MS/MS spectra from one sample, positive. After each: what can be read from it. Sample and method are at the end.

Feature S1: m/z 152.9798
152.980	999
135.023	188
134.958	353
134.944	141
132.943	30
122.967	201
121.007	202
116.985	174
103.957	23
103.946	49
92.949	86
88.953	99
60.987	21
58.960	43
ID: Likely inorganic or metal-containing ion. Estimated probability 0.80. RT = 25.0 min

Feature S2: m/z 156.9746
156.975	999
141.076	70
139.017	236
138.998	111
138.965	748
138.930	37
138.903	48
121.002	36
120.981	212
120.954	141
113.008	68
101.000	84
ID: Likely inorganic or metal-containing ion. Estimated probability 0.80. RT = 24.7 min

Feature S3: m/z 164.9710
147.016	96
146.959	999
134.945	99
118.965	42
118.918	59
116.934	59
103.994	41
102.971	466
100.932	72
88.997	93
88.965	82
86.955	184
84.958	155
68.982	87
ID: Likely inorganic or metal-containing ion. Estimated probability 0.80. RT = 24.7 min

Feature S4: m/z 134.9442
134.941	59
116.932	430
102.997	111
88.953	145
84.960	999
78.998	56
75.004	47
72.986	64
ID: Likely inorganic or metal-containing ion. Estimated probability 0.80. RT = 24.9 min

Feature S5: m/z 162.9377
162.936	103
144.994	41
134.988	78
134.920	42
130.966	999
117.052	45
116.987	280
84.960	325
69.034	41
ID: Likely inorganic or metal-containing ion. Estimated probability 0.80. RT = 24.8 min

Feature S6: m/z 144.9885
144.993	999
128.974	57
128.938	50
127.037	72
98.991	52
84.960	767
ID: Likely inorganic or metal-containing ion. Estimated probability 0.80. RT = 24.8 min

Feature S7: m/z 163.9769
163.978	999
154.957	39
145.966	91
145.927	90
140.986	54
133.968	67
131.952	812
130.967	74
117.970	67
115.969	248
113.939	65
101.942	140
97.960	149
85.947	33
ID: Likely inorganic or metal-containing ion. Estimated probability 0.80. RT = 25.0 min

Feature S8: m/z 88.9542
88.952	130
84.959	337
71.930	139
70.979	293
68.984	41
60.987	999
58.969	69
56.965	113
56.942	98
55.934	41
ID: Likely inorganic or metal-containing ion. Estimated probability 0.80. RT = 24.7 min

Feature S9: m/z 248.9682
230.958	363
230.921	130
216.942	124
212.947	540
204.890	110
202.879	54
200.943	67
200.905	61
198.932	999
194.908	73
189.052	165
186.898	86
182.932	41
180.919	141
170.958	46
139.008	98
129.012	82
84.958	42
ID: Likely inorganic or metal-containing ion. Estimated probability 0.80. RT = 24.6 min

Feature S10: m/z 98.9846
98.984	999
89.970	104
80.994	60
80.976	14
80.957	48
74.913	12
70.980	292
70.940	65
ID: Likely inorganic or metal-containing ion. Estimated probability 0.80. RT = 24.9 min

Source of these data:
Species: Mus musculus
Acquired on: 6545 Q-TOF LC/MS
Material: bronchoalveolar lavage fluid
Extract: chloroform-methanol-water (1:3:1)
Treatment: ARDS, engineered EVs (IL10)
Health: ARDS
Latitude and longitude as deposited: 40.00 N, 83.02 W
Title: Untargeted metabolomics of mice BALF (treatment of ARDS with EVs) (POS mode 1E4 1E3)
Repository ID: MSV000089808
